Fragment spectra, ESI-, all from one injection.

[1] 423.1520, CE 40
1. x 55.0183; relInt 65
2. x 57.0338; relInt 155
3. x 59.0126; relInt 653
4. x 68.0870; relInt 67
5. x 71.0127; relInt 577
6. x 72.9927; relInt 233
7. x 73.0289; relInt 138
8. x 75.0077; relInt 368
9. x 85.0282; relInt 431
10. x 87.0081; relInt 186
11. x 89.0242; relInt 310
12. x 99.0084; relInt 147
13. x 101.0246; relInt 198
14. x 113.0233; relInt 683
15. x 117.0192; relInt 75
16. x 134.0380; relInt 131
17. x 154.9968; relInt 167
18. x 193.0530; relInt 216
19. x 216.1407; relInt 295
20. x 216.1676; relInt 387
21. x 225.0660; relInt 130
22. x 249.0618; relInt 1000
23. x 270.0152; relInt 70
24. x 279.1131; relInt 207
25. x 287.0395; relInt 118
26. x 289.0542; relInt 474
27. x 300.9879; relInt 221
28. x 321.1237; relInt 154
Formula: undetermined. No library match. The spectrum may be mixed. RT 313 s.

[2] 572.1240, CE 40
1. x 59.0131; relInt 125; label C2H3O2-
2. x 71.0129; relInt 81; label C3H3O2-
3. x 134.0130; relInt 183
4. x 134.0235; relInt 1000; label C7H4NO2-
5. x 138.8408; relInt 82
6. x 162.0208; relInt 161
7. x 182.9455; relInt 78
8. x 202.9509; relInt 86
9. x 214.0063; relInt 98
10. x 218.7563; relInt 188
11. x 243.0509; relInt 166; label C13H9NO4-•
12. x 300.9933; relInt 355
13. x 504.1465; relInt 143
14. x 526.1197; relInt 688
Ion formula probably C21H27NNaO16-. This ion alone may not settle the call. RT 314 s.

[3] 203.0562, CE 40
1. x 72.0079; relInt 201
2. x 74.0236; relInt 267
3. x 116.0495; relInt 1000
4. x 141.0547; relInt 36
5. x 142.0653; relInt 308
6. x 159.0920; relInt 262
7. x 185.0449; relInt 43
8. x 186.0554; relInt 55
The ion is C8H11O6-. A better scan would help confirm this. Much of the strong signal is not assigned to this ion. The spectrum may be mixed. RT 314 s.

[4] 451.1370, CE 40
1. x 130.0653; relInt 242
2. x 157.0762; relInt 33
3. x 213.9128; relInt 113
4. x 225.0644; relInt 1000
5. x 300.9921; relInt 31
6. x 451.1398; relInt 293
Ion formula probably C19H28ClO10-. This ion alone may not settle the call. Much of the strong signal is not assigned to this ion. RT 314 s.

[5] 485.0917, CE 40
1. x 53.9094; relInt 125
2. x 53.9118; relInt 71
3. x 59.0126; relInt 786; label C2H3O2-
4. x 71.0126; relInt 691; label C3H3O2-
5. x 72.9927; relInt 97; label C2HO3-
6. x 73.0290; relInt 244; label C3H5O2-
7. x 83.0135; relInt 115; label C4H3O2-
8. x 85.0293; relInt 219; label C4H5O2-
9. x 87.0084; relInt 132; label C3H3O3-
10. x 89.0233; relInt 620; label C3H5O3-
11. x 95.0133; relInt 86; label C5H3O2-
12. x 97.0291; relInt 159; label C5H5O2-
13. x 101.0233; relInt 748; label C4H5O3-
14. x 113.0235; relInt 445; label C5H5O3-
15. x 119.0340; relInt 298; label C4H7O4-
16. x 125.0245; relInt 69
17. x 131.0346; relInt 123; label C5H7O4-
18. x 133.1310; relInt 61
19. x 143.0358; relInt 149
20. x 154.9969; relInt 114
21. x 159.0300; relInt 60
22. x 161.0447; relInt 487; label C6H9O5-
23. x 179.0557; relInt 275; label C6H11O6-
24. x 221.0662; relInt 280
25. x 249.0643; relInt 115
26. x 289.0590; relInt 118
27. x 300.9771; relInt 252
28. x 439.0859; relInt 1000
Ion formula probably C18H22NaO14-. This ion alone may not settle the call. The spectrum may be mixed. RT 314 s.

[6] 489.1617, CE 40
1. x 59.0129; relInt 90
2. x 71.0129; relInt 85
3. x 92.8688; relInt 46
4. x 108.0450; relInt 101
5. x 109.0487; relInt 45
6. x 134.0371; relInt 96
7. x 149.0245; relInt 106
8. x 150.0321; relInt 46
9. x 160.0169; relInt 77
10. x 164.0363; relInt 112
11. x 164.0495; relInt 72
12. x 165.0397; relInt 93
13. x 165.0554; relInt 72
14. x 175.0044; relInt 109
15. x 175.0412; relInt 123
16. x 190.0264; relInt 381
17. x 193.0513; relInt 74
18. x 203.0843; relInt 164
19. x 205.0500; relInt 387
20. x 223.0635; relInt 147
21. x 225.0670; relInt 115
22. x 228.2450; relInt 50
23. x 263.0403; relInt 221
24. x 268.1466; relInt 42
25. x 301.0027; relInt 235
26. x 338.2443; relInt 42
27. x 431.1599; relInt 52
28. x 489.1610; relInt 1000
Precursor loses C12H20O10 to 165.0554. Formula: undetermined. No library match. RT 314 s.

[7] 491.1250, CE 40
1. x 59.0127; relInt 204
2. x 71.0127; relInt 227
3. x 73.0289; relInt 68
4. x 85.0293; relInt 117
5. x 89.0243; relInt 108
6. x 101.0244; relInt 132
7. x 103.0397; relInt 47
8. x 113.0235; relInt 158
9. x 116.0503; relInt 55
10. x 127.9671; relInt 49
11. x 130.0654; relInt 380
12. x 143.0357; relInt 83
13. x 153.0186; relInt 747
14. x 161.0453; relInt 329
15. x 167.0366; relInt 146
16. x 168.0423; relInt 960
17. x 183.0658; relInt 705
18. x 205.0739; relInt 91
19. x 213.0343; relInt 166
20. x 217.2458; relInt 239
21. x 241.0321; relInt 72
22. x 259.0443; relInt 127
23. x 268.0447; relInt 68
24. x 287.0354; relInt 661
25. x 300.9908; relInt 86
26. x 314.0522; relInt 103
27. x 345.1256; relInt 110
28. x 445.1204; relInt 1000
Formula: undetermined. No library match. The spectrum may be mixed. RT 314 s.

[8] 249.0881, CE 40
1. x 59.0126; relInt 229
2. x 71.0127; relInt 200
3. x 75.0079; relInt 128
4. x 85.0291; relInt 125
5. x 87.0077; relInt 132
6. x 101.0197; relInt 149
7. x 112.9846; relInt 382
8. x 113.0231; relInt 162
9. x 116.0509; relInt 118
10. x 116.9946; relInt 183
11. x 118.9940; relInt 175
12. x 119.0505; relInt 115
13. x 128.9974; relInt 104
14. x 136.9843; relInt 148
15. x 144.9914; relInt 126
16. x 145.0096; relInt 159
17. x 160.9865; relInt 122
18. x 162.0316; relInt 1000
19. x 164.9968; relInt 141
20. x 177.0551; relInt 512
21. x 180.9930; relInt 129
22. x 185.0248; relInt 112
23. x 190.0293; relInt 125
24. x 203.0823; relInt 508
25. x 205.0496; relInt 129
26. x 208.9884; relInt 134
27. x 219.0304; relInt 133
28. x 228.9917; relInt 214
Ion formula probably C12H13N2O4-. The spectrum may be mixed. RT 314 s.

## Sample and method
Organism or sample type: Triticum aestivum
Acquired on: Thermo Q Exactive HF-X Orbitrap
This injection: method: negative polarity, C18; material: grain; strain: Zhengmai 7698; extract: 80% methanol; cultivar: ZM7698; chromatography: Reversed phase; Thermo Hypersil GOLD C18 (100 x 2.1mm, 1.9um)
Project: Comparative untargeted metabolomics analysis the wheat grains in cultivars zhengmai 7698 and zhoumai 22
